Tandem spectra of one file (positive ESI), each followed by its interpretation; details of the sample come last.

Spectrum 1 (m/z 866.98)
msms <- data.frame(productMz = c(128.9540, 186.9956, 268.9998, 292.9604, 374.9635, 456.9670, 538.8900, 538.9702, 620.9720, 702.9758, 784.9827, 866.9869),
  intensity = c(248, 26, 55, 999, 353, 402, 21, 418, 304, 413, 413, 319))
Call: Likely salt cluster ion: C16H26N2O23Na11+. Confidence 0.78. It comes off at 1019 s.

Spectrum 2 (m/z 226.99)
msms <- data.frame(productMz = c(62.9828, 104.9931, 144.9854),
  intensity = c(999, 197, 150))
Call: Reads as inorganic or metal-containing ion. Confidence 0.80. It comes off at 1020 s.

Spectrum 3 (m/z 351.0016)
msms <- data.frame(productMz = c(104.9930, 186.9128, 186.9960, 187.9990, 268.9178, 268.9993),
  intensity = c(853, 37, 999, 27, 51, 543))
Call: Likely salt cluster ion: C8H12O8Na5+. Confidence 0.88. It comes off at 1020 s.

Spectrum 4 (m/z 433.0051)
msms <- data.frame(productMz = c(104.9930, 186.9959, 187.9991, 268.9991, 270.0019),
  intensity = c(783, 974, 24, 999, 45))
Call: Likely salt cluster ion: C10H15O10Na6+. Confidence 0.83. It comes off at 1021 s.

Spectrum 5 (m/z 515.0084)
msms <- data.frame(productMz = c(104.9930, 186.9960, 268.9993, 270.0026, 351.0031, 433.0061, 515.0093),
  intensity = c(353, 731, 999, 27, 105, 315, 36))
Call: Likely salt cluster ion: C12H18O12Na7+. Confidence 0.92. It comes off at 1022 s.

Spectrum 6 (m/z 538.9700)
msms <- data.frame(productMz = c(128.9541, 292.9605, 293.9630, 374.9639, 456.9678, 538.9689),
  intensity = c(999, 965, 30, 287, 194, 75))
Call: Reads as inorganic or metal-containing ion. Confidence 0.80. It comes off at 1022 s.

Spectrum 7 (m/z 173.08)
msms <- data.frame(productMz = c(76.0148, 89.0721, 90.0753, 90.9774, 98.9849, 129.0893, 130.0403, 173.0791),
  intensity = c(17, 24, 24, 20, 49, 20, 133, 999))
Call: No confident match or formula. It comes off at 1025 s.

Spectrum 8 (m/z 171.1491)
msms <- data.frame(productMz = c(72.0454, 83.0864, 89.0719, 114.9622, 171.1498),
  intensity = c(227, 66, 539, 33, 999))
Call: Fragments with one fitting formula: 89.0719 C3H9N2O+, 83.0864 C6H11+, 72.0454 C3H6NO+. It comes off at 1027 s.

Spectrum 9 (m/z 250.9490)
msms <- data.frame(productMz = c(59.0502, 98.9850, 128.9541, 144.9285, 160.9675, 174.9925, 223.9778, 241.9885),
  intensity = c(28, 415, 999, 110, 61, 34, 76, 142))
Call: Reads as inorganic or metal-containing ion. Confidence 0.80. It comes off at 1029 s.

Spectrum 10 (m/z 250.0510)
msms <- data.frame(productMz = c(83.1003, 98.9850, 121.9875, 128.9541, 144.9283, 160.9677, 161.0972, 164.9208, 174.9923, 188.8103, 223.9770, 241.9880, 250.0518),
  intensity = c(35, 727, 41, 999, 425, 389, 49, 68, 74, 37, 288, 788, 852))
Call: Reads as inorganic or metal-containing ion. A better scan would help confirm this. Confidence 0.78. It comes off at 1033 s.

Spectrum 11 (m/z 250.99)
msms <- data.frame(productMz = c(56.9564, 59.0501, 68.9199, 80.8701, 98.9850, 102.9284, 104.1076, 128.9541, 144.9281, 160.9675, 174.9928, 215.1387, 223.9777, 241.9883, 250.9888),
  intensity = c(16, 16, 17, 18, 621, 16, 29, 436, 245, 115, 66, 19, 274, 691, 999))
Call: Reads as inorganic or metal-containing ion. Confidence 0.80. It comes off at 1034 s.

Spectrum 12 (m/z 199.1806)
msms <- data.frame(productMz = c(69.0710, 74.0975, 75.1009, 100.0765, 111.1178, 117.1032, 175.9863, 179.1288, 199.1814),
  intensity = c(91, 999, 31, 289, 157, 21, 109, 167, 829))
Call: Fragments with one fitting formula: 111.1178 C8H15+, 100.0765 C5H10NO+. It comes off at 1036 s.

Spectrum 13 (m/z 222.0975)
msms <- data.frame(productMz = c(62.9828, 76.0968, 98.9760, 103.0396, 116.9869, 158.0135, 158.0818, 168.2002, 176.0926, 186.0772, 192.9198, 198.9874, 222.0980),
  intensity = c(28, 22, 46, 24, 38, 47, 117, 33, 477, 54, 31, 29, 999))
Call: Fragments with one fitting formula: 158.0818 C7H12NO3+, 103.0396 C4H7O3+. It comes off at 1040 s.

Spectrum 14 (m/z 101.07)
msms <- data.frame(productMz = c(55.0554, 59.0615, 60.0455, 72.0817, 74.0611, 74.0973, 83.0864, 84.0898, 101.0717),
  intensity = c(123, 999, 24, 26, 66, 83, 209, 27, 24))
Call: Unassigned. It comes off at 1040 s.

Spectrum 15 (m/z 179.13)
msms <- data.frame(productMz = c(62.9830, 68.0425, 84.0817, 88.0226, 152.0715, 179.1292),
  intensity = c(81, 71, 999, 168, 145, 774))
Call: Fragments with one fitting formula: 84.0817 C5H10N+. It comes off at 1042 s.

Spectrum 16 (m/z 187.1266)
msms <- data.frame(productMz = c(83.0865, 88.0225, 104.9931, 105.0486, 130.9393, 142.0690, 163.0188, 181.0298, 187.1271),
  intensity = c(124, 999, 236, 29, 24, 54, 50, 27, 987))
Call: Fragments with one fitting formula: 83.0865 C6H11+. It comes off at 1043 s.

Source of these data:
Organism: Rhodospirillales_bacterium
MS platform: Q Exactive
Preparation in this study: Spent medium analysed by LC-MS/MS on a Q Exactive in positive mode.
Run details: method: Q Exactive, positive mode, LC-MS/MS; treatment: bacterial isolate incubation in plant exudates; material: spent medium; strain: URHD0017
Study: Avena isolates exudates uptake
Repository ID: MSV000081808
